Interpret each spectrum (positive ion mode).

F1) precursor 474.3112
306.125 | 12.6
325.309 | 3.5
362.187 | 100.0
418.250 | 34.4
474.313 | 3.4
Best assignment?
Tentative composition C28H45NO3P+. Confidence 0.72. RT 29.2 min.
Chance of each structure for C28H44NO3P [M+H]+: CC(C)(C)c1ccc(OP(N)(=O)Oc2ccc(C(C)(C)C)cc2C(C)(C)C)c(C(C)(C)C)c1 (in silico), p=18% | other, p=82%
Annotated peaks: m/z 306.125 C16H21NO3P+ | m/z 362.187 C20H29NO3P+ | m/z 418.250 C24H37NO3P+ (loss of C4H8) | m/z 474.313 C28H45NO3P+ (precursor)

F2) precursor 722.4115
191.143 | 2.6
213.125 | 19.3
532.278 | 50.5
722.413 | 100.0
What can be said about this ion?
[M+Na]+ of C42H57N3O6; best candidate, uncertain: Antioxidant TH-1790, Cc1cc(C(C)(C)C)c(O)c(C)c1Cn1c(=O)n(Cc2c(C)cc(C(C)(C)C)c(O)c2C)c(=O)n(Cc2c(C)cc(C(C)(C)C)c(O)c2C)c1=O. Class: Benzene and substituted derivatives. Confidence 0.57. RT 29.2 min.
Chance of each structure for C42H57N3O6 [M+Na]+: Antioxidant TH-1790, Cc1cc(C(C)(C)C)c(O)c(C)c1Cn1c(=O)n(Cc2c(C)cc(C(C)(C)C)c(O)c2C)c(=O)n(Cc2c(C)cc(C(C)(C)C)c(O)c2C)c1=O, p=57% | CCc1cc(Cn2c(=O)n(Cc3cc(CC)c(O)c(C(C)(C)C)c3)c(=O)n(Cc3cc(CC)c(O)c(C(C)(C)C)c3)c2=O)cc(C(C)(C)C)c1O, p=4% | CC(C)c1cc(Cn2c(=O)n(Cc3cc(C(C)C)c(O)c(C(C)C)c3)c(=O)n(Cc3cc(C(C)C)c(O)c(C(C)C)c3)c2=O)cc(C(C)C)c1O, p=4% | other, p=35%
Annotated peaks: m/z 191.143 C13H19O+ | m/z 213.125 C13H18NaO+ | m/z 722.413 C42H57N3NaO6+ (precursor)

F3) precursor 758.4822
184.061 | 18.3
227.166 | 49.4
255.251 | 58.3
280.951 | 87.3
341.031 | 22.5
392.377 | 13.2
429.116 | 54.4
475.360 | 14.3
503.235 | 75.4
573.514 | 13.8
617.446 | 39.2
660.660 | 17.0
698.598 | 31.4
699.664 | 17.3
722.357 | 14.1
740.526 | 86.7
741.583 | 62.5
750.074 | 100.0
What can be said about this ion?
Tentative composition C44H64N5O6+. Another ion of the same compound would help confirm this. Some main peaks are unassigned, so the spectrum may be mixed. RT 29.3 min.

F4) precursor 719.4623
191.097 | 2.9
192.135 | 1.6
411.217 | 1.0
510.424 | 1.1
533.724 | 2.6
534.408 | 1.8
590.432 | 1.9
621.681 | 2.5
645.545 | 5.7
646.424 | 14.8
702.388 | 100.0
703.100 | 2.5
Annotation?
Tentative composition C42H61N4O6+. What was isolated is the M+2 isotope of that ion. RT 29.3 min.

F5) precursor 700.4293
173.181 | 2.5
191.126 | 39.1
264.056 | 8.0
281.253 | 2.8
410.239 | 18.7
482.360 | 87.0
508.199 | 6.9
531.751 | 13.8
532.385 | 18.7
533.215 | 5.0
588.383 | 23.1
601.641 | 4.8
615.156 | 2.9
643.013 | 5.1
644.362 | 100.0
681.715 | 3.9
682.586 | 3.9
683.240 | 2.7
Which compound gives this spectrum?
Tentative composition C42H58N3O6+. Another ion of the same compound would help confirm this. Confidence 0.83. RT 29.3 min.
Annotated peaks: m/z 410.239 C21H34N2O6+• | m/z 532.385 C31H52N2O5+• | m/z 588.383 C41H50NO2+

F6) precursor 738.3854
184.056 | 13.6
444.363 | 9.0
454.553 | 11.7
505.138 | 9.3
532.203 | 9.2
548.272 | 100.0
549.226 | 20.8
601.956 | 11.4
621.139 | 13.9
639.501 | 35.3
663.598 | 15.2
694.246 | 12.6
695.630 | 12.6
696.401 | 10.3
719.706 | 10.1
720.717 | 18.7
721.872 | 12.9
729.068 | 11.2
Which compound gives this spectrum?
Tentative composition C42H57KN3O6+. Another ion of the same compound would help confirm this. RT 29.4 min.

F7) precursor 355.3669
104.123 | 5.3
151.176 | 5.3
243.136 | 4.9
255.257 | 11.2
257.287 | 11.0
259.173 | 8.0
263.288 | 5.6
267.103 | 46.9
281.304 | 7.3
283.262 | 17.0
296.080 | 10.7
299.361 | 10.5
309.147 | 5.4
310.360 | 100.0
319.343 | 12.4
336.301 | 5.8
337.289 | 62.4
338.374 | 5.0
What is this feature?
Likely siloxane background ion. A better scan would help confirm this. Confidence 0.93. RT 29.4 min.

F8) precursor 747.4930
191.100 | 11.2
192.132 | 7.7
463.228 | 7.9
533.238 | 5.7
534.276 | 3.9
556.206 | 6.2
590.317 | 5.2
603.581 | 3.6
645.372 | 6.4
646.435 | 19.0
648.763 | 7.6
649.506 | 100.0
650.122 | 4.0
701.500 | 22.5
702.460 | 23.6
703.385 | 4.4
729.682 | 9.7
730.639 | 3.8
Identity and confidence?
Tentative composition C41H73NaO8P+. A better scan would help confirm this. RT 29.5 min.

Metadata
Species: Mus musculus
Acquired on: LTQ Orbitrap Velos
Preparation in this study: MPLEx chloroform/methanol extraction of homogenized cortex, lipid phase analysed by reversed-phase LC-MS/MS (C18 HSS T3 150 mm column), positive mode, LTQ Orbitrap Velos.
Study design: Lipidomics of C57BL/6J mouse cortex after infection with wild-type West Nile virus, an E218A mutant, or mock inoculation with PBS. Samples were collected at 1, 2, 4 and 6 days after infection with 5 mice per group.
Time: 1 days
Material: brain cortex
Method: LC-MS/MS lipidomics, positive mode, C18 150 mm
Extract: MPLEx chloroform/methanol, lipid phase
Strain: C57BL/6J
Treatment: mock (PBS)
Dataset: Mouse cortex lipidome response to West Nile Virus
